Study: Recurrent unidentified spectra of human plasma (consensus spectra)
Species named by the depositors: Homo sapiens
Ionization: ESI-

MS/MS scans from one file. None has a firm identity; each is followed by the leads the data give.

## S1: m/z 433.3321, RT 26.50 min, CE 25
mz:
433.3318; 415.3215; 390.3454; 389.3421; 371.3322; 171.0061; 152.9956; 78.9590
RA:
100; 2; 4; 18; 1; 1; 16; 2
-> C27H45O4-; most likely C27H46O4 as [M-H]-. No structure assigned.

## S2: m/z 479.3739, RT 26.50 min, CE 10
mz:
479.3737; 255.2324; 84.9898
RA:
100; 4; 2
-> Composition C29H51O5-; not identified further. A better scan would help confirm this.
Peaks: 255.2324: C16H31O2-; 479.3737: precursor

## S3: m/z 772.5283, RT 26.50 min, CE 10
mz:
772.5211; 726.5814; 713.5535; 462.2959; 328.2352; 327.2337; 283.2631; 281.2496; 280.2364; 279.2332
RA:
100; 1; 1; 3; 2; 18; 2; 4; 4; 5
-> No formula scored well. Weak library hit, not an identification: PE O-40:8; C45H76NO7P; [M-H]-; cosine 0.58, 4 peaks.

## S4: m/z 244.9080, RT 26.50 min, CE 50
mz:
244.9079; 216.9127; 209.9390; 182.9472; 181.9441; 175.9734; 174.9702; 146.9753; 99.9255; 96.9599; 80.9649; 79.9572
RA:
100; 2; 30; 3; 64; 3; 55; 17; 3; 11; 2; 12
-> C8Cl3N2O-; most likely C8HCl3N2O as [M-H]-. No structure assigned.

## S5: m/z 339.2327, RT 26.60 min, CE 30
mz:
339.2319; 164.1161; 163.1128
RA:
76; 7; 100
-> Likely 2,2`-Methylenebis(6-tert-butyl-p-cresol), Cc1cc(Cc2cc(C)cc(C(C)(C)C)c2O)c(O)c(C(C)(C)C)c1 (C23H32O2, [M-H]-). Class: Benzene and substituted derivatives.
Structure candidates for C23H32O2 [M-H]-, most likely first: 2,2`-Methylenebis(6-tert-butyl-p-cresol), Cc1cc(Cc2cc(C)cc(C(C)(C)C)c2O)c(O)c(C(C)(C)C)c1 0.88; none of these 0.12
Peaks: 163.1128: C11H15O- from *c1cc(C)cc(C(C)(C)C)c1O; 339.2319: precursor

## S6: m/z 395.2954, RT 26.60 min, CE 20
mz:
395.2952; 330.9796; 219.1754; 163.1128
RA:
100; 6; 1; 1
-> C27H39O2-; most likely C27H40O2 as [M-H]-. No structure assigned.

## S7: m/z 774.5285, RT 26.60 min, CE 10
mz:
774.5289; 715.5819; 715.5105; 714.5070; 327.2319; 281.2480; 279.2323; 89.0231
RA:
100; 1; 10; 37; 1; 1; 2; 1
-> C41H77NO10P-; most likely C40H76NO8P as [M+HCOO]-. No structure assigned. Class: Glycerophospholipids.
Peaks: 279.2323: C18H31O2-; 714.5070: C39H73NO8P- loss of C2H4O2; 774.5289: precursor

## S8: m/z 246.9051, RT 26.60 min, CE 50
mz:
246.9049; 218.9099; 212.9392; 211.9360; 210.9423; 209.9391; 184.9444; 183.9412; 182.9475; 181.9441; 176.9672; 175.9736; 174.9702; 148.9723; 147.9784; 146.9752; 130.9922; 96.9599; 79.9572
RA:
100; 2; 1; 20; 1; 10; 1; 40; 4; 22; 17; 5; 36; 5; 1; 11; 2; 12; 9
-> Reads as inorganic or metal-containing ion.

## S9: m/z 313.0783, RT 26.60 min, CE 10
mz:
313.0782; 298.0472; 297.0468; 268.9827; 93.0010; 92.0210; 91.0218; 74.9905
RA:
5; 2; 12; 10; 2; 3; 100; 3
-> Tentative formulas, best first: C11H21O6S2-, score 0.81. Top candidate: [M-H]- of C11H22O6S2. Under C11H21O6S2-: assigned ions: 297.0468 C10H17O6S2-, 91.0218 C3H7OS-. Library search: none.

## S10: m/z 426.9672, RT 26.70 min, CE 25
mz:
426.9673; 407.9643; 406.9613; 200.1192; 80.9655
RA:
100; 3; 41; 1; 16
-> Reads as inorganic or metal-containing ion.

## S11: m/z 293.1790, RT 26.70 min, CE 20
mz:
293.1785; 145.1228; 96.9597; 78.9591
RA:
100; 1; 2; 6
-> C14H29O4S-; most likely C14H30O4S as [M-H]-. No structure assigned.

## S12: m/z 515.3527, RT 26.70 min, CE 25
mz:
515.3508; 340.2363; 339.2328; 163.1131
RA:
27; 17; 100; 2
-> C35H47O3-; most likely C35H48O3 as [M-H]-. No structure assigned. Class: Benzene and substituted derivatives.
Structure candidates for C35H48O3 [M-H]-, most likely first: CCC(C)(C)c1ccc(O)c(Cc2cc(C(C)(C)CC)cc(Cc3cc(C(C)(C)CC)ccc3O)c2O)c1 0.16; Cc1cc(Cc2cc(C(C)(C)C)c(C)c(Cc3cc(C)cc(C(C)(C)C)c3O)c2O)c(O)c(C(C)(C)C)c1 (in silico) 0.03; none of these 0.81
Peaks: 339.2328: C23H31O2-; 515.3508: precursor

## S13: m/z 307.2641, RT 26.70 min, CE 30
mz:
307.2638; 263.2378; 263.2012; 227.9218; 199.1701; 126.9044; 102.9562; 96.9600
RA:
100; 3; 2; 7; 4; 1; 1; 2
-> Best ion formula, uncertain: C20H35O2-.

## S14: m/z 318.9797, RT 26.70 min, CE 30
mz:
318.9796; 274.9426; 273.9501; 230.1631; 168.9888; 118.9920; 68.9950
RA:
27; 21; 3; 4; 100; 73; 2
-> Tentative formulas, best first: C10H8ClN2O6S-, score 0.11. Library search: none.

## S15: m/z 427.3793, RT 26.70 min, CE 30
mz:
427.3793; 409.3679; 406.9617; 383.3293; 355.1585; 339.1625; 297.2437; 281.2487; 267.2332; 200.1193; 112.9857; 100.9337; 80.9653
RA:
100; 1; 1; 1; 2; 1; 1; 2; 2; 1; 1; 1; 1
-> C26H51O4-; most likely C26H52O4 as [M-H]-. No structure assigned.

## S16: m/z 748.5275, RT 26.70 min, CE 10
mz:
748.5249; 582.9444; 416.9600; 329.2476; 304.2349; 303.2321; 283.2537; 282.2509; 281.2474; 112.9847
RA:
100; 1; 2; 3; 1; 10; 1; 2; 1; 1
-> C43H75NO7P-; most likely C43H76NO7P as [M-H]-. No structure assigned. Class: Glycerophospholipids.
Peaks: 281.2474: C18H33O2-; 303.2321: C20H31O2-; 329.2476: C22H33O2-; 748.5249: precursor

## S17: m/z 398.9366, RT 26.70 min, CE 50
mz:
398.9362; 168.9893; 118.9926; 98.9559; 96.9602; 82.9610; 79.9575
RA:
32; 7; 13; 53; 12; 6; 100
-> Best ion formula, uncertain: C10H8ClN2O9S2-.
Peaks: 96.9602: HO4S-; 118.9926: C2H3N2O2S-; 398.9362: precursor

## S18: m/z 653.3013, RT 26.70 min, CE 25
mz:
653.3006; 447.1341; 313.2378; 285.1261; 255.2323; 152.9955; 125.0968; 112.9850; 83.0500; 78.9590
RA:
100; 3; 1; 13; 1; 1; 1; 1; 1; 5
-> Small ions: 125.0968 C8H13O-, 83.0500 C5H7O-. No formula scored well. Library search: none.

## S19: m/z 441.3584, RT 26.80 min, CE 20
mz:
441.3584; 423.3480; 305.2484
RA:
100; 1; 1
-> Composition C26H49O5-; not identified further. Class: Fatty Acyls. A better scan would help confirm this.
Peaks: 423.3480: C26H47O4- loss of H2O; 441.3584: precursor

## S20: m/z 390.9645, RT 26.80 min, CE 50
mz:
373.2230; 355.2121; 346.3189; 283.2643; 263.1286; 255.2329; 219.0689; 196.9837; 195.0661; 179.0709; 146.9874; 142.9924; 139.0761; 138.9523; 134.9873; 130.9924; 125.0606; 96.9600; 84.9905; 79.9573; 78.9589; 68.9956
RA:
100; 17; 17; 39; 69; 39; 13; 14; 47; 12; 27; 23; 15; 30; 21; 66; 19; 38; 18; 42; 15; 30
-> Small ions: 125.0606 C7H9O2-. No formula scored well. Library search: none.

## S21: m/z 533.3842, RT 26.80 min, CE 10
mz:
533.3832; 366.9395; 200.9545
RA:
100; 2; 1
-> Composition C32H53O6-; not identified further. A better scan would help confirm this.

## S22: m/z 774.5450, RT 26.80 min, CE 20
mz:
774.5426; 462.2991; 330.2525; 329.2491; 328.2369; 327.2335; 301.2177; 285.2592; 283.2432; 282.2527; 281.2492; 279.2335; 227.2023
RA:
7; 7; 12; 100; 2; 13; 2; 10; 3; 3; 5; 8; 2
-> C45H77NO7P-; most likely C45H78NO7P as [M-H]-. No structure assigned. Class: Glycerophospholipids.
Peaks: 279.2335: C18H31O2-; 281.2492: C18H33O2-; 285.2592: C21H33-; 327.2335: C22H31O2-; 329.2491: C22H33O2-; 462.2991: C23H45NO6P-; 774.5426: precursor
